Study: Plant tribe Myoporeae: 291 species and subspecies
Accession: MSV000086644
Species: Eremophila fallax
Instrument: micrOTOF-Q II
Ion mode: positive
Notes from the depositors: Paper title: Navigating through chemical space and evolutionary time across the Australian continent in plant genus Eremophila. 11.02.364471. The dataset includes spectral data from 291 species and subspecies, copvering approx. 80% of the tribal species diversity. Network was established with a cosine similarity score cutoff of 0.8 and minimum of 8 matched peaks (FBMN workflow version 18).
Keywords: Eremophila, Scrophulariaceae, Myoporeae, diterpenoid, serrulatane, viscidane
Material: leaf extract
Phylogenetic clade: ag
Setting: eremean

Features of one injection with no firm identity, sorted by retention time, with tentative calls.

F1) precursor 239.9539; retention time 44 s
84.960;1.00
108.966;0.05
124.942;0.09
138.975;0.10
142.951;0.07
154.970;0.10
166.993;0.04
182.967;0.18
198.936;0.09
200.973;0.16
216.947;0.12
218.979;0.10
Reads as inorganic or metal-containing ion. Confidence 0.80.

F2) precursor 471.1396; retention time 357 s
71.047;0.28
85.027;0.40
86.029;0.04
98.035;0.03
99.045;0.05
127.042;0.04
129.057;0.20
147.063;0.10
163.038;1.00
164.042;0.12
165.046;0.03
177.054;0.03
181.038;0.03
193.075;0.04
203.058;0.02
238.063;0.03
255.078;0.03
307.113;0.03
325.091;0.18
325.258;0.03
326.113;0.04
Reads as metal adduct ion. Confidence 0.58.

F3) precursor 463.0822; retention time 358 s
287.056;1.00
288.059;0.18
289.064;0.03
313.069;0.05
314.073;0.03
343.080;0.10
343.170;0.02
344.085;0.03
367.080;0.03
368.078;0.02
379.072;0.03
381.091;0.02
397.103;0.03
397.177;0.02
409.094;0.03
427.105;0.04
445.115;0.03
Likely Luteolin 7-glucuronide, O=C(O)C1OC(Oc2cc(O)c3c(=O)cc(-c4ccc(O)c(O)c4)oc3c2)C(O)C(O)C1O or a close isomer (C21H18O12, [M+H]+). Class: Flavonoids. Confidence 0.73.
Possible structures (probability): Scutellarein-7-glucuronide, O=C(O)C1OC(Oc2cc3oc(-c4ccc(O)cc4)cc(=O)c3c(O)c2O)C(O)C(O)C1O as [M+H]+ (21%); Luteolin 7-glucuronide, O=C(O)C1OC(Oc2cc(O)c3c(=O)cc(-c4ccc(O)c(O)c4)oc3c2)C(O)C(O)C1O as [M+H]+ (9%); O=C(O)C1OC(Oc2cc(O)c3cc(O)c(-c4ccc(O)c(O)c4)[o+]c3c2)C(O)C(O)C1O as [M]+ (6%); O=C(O)C1OC(Oc2cc3c(O)cc(O)cc3[o+]c2-c2ccc(O)c(O)c2)C(O)C(O)C1O as [M]+ (5%); not listed (59%)
Fragment ions: m/z 343.080 C18H15O7+ loss of C3H4O5; m/z 313.069 C17H13O6+ loss of C4H6O6; m/z 287.056 C15H11O6+ loss of C6H8O6

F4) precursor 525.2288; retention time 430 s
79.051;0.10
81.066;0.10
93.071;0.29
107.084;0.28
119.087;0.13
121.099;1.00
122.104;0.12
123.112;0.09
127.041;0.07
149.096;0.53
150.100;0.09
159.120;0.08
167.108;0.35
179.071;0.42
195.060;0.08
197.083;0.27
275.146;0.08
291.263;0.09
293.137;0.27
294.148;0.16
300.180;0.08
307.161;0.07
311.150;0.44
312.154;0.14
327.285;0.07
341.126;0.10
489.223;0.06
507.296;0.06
The ion is C26H37O11+. A better scan would help confirm this. Confidence 0.92.
Fragment ions: m/z 341.126 C16H21O8+ loss of C10H16O3; m/z 311.150 C16H23O6+; m/z 293.137 C16H21O5+; m/z 197.083 C10H13O4+; m/z 179.071 C10H11O3+; m/z 167.108 C10H15O2+; m/z 149.096 C10H13O+; m/z 127.041 C6H7O3+; m/z 121.099 C9H13+; m/z 107.084 C8H11+; m/z 93.071 C7H9+

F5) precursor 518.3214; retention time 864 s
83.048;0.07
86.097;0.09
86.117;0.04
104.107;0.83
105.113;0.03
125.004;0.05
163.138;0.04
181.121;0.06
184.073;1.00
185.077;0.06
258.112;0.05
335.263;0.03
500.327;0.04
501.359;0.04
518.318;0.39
Ion C26H49NO7P+, likely [M+H]+ of C26H48NO7P; structure open. Class: Glycerophospholipids. Confidence 0.88.
Fragment ions: m/z 518.318 C26H49NO7P+ (precursor); m/z 181.121 C11H17O2+; m/z 104.107 C5H14NO+; m/z 86.097 C5H12N+; m/z 83.048 C5H7O+
